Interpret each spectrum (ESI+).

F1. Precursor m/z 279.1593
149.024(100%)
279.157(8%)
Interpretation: C16H23O4+; most likely C16H22O4 as [M+H]+. No structure assigned. Likely class: Benzene and substituted derivatives. Estimated probability 0.78. RT = 21.2 min.
Peak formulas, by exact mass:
- m/z 149.024 C8H5O3+
- m/z 279.157 C16H23O4+ (precursor)
Chance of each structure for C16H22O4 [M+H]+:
- 0.30 Dibutyl phthalate, CCCCOC(=O)c1ccccc1C(=O)OCCCC
- 0.08 Diisobutyl phthalate, CC(C)COC(=O)c1ccccc1C(=O)OCC(C)C
- 0.07 Octyl hydrogen phthalate, CCCCCCCCOC(=O)c1ccccc1C(=O)O
- 0.55 other

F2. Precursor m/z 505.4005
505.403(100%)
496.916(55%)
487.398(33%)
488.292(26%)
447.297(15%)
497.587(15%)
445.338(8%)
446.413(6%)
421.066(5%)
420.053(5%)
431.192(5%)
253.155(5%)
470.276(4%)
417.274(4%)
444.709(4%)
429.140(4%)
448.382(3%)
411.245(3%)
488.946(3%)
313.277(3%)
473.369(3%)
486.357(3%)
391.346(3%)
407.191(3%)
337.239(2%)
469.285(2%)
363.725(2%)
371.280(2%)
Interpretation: Ion formula probably C30H53N2O4+. This scan alone may not settle the call. Some main peaks are unassigned, so the spectrum may be mixed. RT = 21.3 min

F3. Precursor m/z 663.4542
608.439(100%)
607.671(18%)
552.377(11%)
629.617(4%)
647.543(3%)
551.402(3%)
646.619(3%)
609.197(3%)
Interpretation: Ion formula C42H64O4P+; adduct and structure open. This scan alone may not settle the call. RT = 21.3 min

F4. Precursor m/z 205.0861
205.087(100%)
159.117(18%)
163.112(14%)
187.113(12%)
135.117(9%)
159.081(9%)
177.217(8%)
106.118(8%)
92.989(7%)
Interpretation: Ion formula C12H13O3+; adduct and structure open. This scan alone may not settle the call. RT = 21.4 min

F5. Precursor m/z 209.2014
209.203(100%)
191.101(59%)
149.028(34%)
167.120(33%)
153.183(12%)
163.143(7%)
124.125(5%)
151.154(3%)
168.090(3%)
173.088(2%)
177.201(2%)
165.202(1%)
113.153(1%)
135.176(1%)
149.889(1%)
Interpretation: Ion formula C13H25N2+; adduct and structure open. This scan alone may not settle the call. RT = 21.4 min

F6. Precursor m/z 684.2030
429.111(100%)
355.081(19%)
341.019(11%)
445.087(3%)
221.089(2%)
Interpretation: Likely siloxane background ion. This scan alone may not settle the call. Estimated probability 0.93. RT = 21.6 min

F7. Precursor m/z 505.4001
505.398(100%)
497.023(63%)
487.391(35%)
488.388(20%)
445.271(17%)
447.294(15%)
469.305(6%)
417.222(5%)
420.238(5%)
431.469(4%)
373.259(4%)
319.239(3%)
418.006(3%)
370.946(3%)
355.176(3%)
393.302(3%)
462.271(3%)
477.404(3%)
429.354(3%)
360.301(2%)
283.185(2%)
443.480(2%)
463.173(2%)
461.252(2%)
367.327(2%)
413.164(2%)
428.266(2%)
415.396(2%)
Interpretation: Ion formula probably C30H53N2O4+. This scan alone may not settle the call. RT = 21.6 min

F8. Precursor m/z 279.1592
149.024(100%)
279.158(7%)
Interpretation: C16H23O4+; most likely C16H22O4 as [M+H]+. No structure assigned. Likely class: Benzene and substituted derivatives. Estimated probability 0.78. RT = 21.7 min.
Peak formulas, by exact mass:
- m/z 149.024 C8H5O3+
- m/z 279.158 C16H23O4+ (precursor)
Chance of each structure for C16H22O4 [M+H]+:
- 0.30 Dibutyl phthalate, CCCCOC(=O)c1ccccc1C(=O)OCCCC
- 0.05 Diisobutyl phthalate, CC(C)COC(=O)c1ccccc1C(=O)OCC(C)C
- 0.05 Octyl hydrogen phthalate, CCCCCCCCOC(=O)c1ccccc1C(=O)O
- 0.60 other

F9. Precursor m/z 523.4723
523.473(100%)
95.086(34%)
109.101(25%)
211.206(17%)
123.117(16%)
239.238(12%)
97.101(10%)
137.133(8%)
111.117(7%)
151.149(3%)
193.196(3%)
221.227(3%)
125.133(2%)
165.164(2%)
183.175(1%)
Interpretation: Ion formula probably C33H63O4+. RT = 21.8 min.
Peak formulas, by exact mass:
- m/z 95.086 C7H11+
- m/z 97.101 C7H13+
- m/z 109.101 C8H13+
- m/z 111.117 C8H15+
- m/z 123.117 C9H15+
- m/z 125.133 C9H17+
- m/z 137.133 C10H17+
- m/z 151.149 C11H19+
- m/z 165.164 C12H21+
- m/z 193.196 C14H25+
- m/z 211.206 C14H27O+
- m/z 221.227 C16H29+
- m/z 239.238 C16H31O+
- m/z 523.473 C33H63O4+ (precursor)

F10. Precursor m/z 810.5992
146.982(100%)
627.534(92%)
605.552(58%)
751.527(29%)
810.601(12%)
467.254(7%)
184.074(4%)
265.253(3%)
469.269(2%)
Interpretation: Ion formula C44H86NNaO8P+; adduct and structure open. This scan alone may not settle the call. Estimated probability 0.92. RT = 21.9 min.
Peak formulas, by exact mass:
- m/z 146.982 C2H5NaO4P+
- m/z 467.254 C23H41NaO6P+
- m/z 751.527 C41H77NaO8P+ (C3H9N lost)
- m/z 810.601 C44H86NNaO8P+ (precursor)

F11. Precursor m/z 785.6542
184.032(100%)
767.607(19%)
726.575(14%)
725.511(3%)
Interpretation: Likely the lipid SM 40:2;O2 (C45H89N2O6P, [M+H]+). Estimated probability 0.72. RT = 22.0 min

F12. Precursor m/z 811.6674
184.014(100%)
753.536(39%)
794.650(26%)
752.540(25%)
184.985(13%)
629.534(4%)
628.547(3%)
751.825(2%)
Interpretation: Ion formula probably C47H92N2O6P+. This scan alone may not settle the call. RT = 22.0 min

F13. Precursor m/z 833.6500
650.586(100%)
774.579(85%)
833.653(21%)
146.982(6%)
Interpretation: Likely the lipid SM 42:3;O2 (C47H91N2O6P, [M+Na]+). Estimated probability 0.90. RT = 22.1 min.
Peak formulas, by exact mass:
- m/z 146.982 C2H5NaO4P+
- m/z 774.579 C44H82NNaO6P+ (C3H9N lost)
- m/z 833.653 C47H91N2NaO6P+ (precursor)

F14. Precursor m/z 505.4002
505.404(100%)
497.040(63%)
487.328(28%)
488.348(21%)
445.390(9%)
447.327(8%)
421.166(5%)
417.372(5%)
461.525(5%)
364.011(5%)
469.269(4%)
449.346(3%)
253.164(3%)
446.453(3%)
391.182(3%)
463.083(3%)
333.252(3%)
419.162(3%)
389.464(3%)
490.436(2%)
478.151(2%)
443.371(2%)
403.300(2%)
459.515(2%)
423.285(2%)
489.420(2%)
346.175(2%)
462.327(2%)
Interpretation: Ion formula probably C30H53N2O4+. This scan alone may not settle the call. RT = 22.2 min

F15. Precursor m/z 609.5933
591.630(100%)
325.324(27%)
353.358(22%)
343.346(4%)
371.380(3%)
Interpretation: Ion formula C38H77N2O3+; adduct and structure open. This scan alone may not settle the call. Some main peaks are unassigned, so the spectrum may be mixed. RT = 22.2 min

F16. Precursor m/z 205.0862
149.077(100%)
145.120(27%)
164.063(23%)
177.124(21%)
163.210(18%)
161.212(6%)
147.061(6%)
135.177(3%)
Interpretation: Ion formula C12H13O3+; adduct and structure open. This scan alone may not settle the call. Some main peaks are unassigned, so the spectrum may be mixed. RT = 22.3 min

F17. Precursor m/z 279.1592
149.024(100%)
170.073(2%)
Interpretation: C16H23O4+; most likely C16H22O4 as [M+H]+. No structure assigned. Likely class: Benzene and substituted derivatives. Estimated probability 0.88. RT = 22.4 min.
Peak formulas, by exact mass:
- m/z 149.024 C8H5O3+
Chance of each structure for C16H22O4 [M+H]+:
- 0.30 Dibutyl phthalate, CCCCOC(=O)c1ccccc1C(=O)OCCCC
- 0.06 Octyl hydrogen phthalate, CCCCCCCCOC(=O)c1ccccc1C(=O)O
- 0.05 Diisobutyl phthalate, CC(C)COC(=O)c1ccccc1C(=O)OCC(C)C
- 0.59 other

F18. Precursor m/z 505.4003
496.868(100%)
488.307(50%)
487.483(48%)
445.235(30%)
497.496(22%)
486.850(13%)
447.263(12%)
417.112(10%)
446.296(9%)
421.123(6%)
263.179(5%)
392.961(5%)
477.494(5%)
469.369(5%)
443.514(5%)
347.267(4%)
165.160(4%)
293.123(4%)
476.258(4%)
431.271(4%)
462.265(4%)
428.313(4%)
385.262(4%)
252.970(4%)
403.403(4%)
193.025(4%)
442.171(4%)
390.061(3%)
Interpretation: Ion formula probably C30H53N2O4+. This scan alone may not settle the call. RT = 22.6 min

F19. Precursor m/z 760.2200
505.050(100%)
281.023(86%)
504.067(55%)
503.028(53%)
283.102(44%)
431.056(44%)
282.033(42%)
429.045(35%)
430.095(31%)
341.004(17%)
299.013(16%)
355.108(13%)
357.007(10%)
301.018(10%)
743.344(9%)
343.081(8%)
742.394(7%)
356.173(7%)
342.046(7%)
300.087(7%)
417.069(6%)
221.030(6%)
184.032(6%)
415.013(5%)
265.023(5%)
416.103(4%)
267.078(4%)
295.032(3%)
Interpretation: Likely siloxane background ion. This scan alone may not settle the call. Estimated probability 0.93. RT = 22.7 min

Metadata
Instrument: LTQ Velos ETD
Sample: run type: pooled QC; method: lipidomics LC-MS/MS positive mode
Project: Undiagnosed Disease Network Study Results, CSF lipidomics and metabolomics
Keywords: metabolomics, lipidomics, rare disease, undiagnosed diseases, cerebrospinal fluid
Repository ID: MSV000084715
